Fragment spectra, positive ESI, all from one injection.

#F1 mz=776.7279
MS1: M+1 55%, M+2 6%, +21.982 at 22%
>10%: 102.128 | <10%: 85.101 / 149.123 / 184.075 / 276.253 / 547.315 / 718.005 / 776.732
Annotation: No formula scored well. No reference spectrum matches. RT = 12.1 min Energy setting: 21.

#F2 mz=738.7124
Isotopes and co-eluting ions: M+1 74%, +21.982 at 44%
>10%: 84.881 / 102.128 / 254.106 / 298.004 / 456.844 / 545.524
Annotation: Best ion formula, uncertain: C50H92NO2+. RT = 12.1 min Energy setting: 21.

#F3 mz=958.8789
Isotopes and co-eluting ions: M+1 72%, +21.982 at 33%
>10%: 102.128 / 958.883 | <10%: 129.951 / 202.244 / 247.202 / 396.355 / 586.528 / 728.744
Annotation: Best ion formula, uncertain: C61H116NO6+. A better scan would help confirm this. RT = 12.1 min Energy setting: 21.

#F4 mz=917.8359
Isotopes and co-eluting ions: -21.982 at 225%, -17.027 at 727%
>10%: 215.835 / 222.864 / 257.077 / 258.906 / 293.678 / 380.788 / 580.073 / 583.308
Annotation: Best ion formula, uncertain: C58H110NO6+. What was isolated is the M+1 isotope of that ion. RT = 12.1 min Energy setting: 21.

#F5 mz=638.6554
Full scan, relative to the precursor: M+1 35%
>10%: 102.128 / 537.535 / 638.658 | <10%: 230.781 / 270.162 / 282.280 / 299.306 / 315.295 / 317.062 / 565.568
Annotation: Tentative formulas, best first: C40H84N3O2+ (79% of fragment height). Assuming C40H84N3O2+: main product ions: 565.568 C36H73N2O2+, 537.535 C34H69N2O2+, 299.306 C18H39N2O+, 282.280 C18H36NO+, 102.128 C6H16N+. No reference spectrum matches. RT = 12.1 min Energy setting: 21.

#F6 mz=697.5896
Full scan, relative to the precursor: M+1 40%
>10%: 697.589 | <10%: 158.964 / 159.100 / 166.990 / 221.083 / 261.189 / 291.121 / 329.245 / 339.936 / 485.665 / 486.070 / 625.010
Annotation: Likely the lipid CE 20:3 (C47H78O2, [M+Na]+). Another ion of the same compound would help confirm this. RT = 12.1 min Energy setting: 21.
Fragment ions: 697.589 C47H78NaO2+ precursor; 329.245 C20H34NaO2+

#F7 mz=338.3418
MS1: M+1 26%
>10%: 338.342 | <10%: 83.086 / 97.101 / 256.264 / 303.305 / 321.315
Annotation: Likely formula C22H43NO ([M+H]+, ion C22H44NO+). RT = 12.1 min Energy setting: 21.
Fragment ions: 338.342 C22H44NO+ precursor; 321.315 C22H41O+ (loss of NH3); 303.305 C22H39+ (loss of H2O + NH3); 256.264 C16H34NO+ (loss of C6H10); 97.101 C7H13+; 83.086 C6H11+
Structure candidates for C22H43NO [M+H]+, most likely first: N-cyclohexylhexadecanamide, CCCCCCCCCCCCCCCC(=O)NC1CCCCC1 (0.11); something else (0.89)

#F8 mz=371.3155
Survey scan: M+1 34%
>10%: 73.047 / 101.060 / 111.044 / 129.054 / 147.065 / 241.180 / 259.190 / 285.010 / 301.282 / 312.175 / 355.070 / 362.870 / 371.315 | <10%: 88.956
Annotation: Likely Di(2-ethylhexyl) adipate, CCCCC(CC)COC(=O)CCCCC(=O)OCC(CC)CCCC (C22H42O4, [M+H]+). Likely class: Fatty Acyls. RT = 12.2 min Energy setting: 21.
Fragment ions: 371.315 C22H43O4+ precursor; 259.190 C14H27O4+ (piece *OC(=O)CCCCC(=O)OCC(CC)CCCC); 241.180 C14H25O3+ (piece *C(=O)CCCCC(=O)OCC(CC)CCCC); 147.065 C6H11O4+; 129.054 C6H9O3+; 111.044 C6H7O2+; 101.060 C5H9O2+
Structure candidates for C22H42O4 [M+H]+, most likely first: Di(2-ethylhexyl) adipate, CCCCC(CC)COC(=O)CCCCC(=O)OCC(CC)CCCC (0.72); Dioctyl adipate, CCCCCCCCOC(=O)CCCCC(=O)OCCCCCCCC (0.07); something else (0.21)

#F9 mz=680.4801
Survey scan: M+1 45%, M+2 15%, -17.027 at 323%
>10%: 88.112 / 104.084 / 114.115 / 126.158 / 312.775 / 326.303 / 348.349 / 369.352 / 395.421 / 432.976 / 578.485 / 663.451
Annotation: Ion formula C42H67NO4P+; adduct and structure open. Another ion of the same compound would help confirm this. RT = 12.2 min Energy setting: 21.

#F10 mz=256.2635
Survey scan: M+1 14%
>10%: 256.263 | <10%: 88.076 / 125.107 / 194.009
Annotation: Ion formula C16H34NO+; adduct and structure open. May be an in-source fragment. RT = 12.2 min Energy setting: 21.

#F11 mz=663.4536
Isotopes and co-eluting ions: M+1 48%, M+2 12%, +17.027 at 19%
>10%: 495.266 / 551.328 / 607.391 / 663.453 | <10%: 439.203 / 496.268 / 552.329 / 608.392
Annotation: Likely Tris(2,4-di-tert-butylphenyl)phosphate, CC(C)(C)c1ccc(OP(=O)(Oc2ccc(C(C)(C)C)cc2C(C)(C)C)Oc2ccc(C(C)(C)C)cc2C(C)(C)C)c(C(C)(C)C)c1 (C42H63O4P, [M+H]+). Likely class: Organic phosphoric acids and derivatives. RT = 12.2 min Energy setting: 21.
Fragment ions: 663.453 C42H64O4P+ precursor; 607.391 C38H56O4P+ (loss of C4H8); 551.328 C34H48O4P+ (loss of C8H16); 495.266 C30H40O4P+ (loss of C12H24); 439.203 C26H32O4P+
Structure candidates for C42H63O4P [M+H]+, most likely first: Tris(2,4-di-tert-butylphenyl)phosphate, CC(C)(C)c1ccc(OP(=O)(Oc2ccc(C(C)(C)C)cc2C(C)(C)C)Oc2ccc(C(C)(C)C)cc2C(C)(C)C)c(C(C)(C)C)c1 (0.81); something else (0.19)

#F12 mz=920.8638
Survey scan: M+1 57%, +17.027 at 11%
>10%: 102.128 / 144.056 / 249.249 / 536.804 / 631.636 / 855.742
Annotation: Best ion formula, uncertain: C58H114NO6+. RT = 12.2 min Energy setting: 21.

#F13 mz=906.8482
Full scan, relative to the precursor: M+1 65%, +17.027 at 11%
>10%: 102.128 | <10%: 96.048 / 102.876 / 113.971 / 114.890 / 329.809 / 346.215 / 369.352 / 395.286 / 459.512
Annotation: Best ion formula, uncertain: C57H112NO6+. RT = 12.2 min Energy setting: 21.
Fragment ions: 369.352 C27H45+

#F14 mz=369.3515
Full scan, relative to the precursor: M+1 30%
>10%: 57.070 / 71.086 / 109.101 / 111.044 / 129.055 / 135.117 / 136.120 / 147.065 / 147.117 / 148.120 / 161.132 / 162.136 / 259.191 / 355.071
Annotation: Best ion formula, uncertain: C27H45+. May be an in-source fragment. Much of the strong signal is not assigned to this ion. RT = 12.2 min Energy setting: 21.

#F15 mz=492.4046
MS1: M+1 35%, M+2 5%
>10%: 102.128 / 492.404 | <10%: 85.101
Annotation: Best ion formula, uncertain: C30H54NO4+. A better scan would help confirm this. RT = 12.2 min Energy setting: 21.
Fragment ions: 492.404 C30H54NO4+ precursor; 85.101 C6H13+

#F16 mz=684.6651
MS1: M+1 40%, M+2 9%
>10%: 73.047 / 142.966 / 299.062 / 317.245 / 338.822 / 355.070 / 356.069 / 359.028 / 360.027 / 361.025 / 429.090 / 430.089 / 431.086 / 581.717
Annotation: Likely siloxane background ion. RT = 12.2 min Energy setting: 21.

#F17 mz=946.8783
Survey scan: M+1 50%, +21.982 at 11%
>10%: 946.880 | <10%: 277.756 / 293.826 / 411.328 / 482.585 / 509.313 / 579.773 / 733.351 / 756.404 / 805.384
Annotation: Best ion formula, uncertain: C60H116NO6+. A better scan would help confirm this. RT = 12.3 min Energy setting: 21.

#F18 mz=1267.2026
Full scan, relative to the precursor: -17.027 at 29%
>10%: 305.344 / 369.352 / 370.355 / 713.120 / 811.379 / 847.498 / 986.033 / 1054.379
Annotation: Best ion formula, uncertain: C86H156NO4+. Another ion of the same compound would help confirm this. Much of the strong signal is not assigned to this ion. RT = 12.3 min Energy setting: 21.

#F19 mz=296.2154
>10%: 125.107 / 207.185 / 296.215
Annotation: Tentative formulas, best first: C16H30N3S+ (70% of fragment height). If right, neutral C16H29N3S, [M+H]+. Assuming C16H30N3S+: assigned ions: 207.185 C13H23N2+, 125.107 C7H13N2+. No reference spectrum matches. RT = 12.3 min Energy setting: 21.

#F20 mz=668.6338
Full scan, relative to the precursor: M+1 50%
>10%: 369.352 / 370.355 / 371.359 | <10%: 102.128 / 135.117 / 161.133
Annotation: Ion formula C45H82NO2+; adduct and structure open. Much of the strong signal is not assigned to this ion. RT = 12.3 min Energy setting: 21.

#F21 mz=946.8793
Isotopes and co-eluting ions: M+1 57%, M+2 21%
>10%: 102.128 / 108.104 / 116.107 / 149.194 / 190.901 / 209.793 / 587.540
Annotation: Best ion formula, uncertain: C60H116NO6+. RT = 12.3 min Energy setting: 21.
Fragment ions: 587.540 C39H71O3+

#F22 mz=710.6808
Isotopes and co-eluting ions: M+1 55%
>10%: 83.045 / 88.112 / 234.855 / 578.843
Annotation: Best ion formula, uncertain: C48H88NO2+. RT = 12.3 min Energy setting: 21.

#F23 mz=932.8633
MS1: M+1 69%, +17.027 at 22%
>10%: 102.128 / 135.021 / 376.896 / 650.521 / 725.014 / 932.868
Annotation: Best ion formula, uncertain: C59H114NO6+. A better scan would help confirm this. RT = 12.3 min Energy setting: 21.

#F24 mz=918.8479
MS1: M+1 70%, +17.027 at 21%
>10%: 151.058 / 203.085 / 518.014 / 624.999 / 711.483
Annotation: Best ion formula, uncertain: C58H112NO6+. RT = 12.3 min Energy setting: 21.

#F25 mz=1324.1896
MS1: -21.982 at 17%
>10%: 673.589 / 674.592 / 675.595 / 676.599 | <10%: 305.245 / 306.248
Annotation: Best ion formula, uncertain: C90H156NaO4+. Much of the strong signal is not assigned to this ion. RT = 12.3 min Energy setting: 21.

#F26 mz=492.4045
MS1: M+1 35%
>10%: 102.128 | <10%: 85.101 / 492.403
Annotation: Best ion formula, uncertain: C30H54NO4+. A better scan would help confirm this. RT = 12.4 min Energy setting: 21.
Fragment ions: 492.403 C30H54NO4+ precursor; 102.128 C6H16N+; 85.101 C6H13+
Structure candidates for C30H53NO4 [M+H]+, most likely first: CCCCCCNC(=O)CCC(C)C1CCC2C3C(O)CC4CC(O)CCC4(C)C3CC(O)C12C (0.30); CCCCCCNC(=O)CCC(C)C1CCC2C3C(O)C(O)C4CC(O)CCC4(C)C3CCC12C (in silico) (0.03); something else (0.67)

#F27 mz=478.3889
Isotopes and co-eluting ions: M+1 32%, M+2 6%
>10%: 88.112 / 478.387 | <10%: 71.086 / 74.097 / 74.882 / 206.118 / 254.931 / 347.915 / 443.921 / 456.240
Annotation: Best ion formula, uncertain: C29H52NO4+. Likely class: Steroids and steroid derivatives. RT = 12.4 min Energy setting: 21.
Fragment ions: 478.387 C29H52NO4+ precursor; 88.112 C5H14N+

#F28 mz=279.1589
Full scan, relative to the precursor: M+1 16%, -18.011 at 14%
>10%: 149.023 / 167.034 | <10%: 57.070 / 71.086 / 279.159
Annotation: Tentatively MEHP, CCCCC(CC)COC(=O)c1ccccc1C(=O)O (C16H22O4, [M+H]+). Likely class: Benzene and substituted derivatives. RT = 12.4 min Energy setting: 21.
Fragment ions: 279.159 C16H23O4+ precursor; 167.034 C8H7O4+ (loss of C8H16); 149.023 C8H5O3+ (loss of C8H18O); 71.086 C5H11+; 57.070 C4H9+
Structure candidates for C16H22O4 [M+H]+, most likely first: MEHP, CCCCC(CC)COC(=O)c1ccccc1C(=O)O (0.67); Octyl hydrogen phthalate, CCCCCCCCOC(=O)c1ccccc1C(=O)O (0.04); something else (0.29)

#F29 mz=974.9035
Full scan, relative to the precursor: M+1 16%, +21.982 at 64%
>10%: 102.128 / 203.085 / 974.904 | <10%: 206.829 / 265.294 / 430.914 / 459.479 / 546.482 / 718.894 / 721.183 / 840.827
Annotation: Best ion formula, uncertain: C62H118NO6+. What was isolated is the M+2 isotope of that ion. RT = 12.4 min Energy setting: 21.

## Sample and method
Species: Homo sapiens; human cytomegalovirus
Instrument: Thermo Orbitrap Exploris 240
Material: cultured primary fibroblast cells
Dose: 100 ug/mL
Method: positive mode, reversed phase C18
Treatment: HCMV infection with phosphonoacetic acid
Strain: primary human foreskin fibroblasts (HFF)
Time: 72 hours post infection
Dataset: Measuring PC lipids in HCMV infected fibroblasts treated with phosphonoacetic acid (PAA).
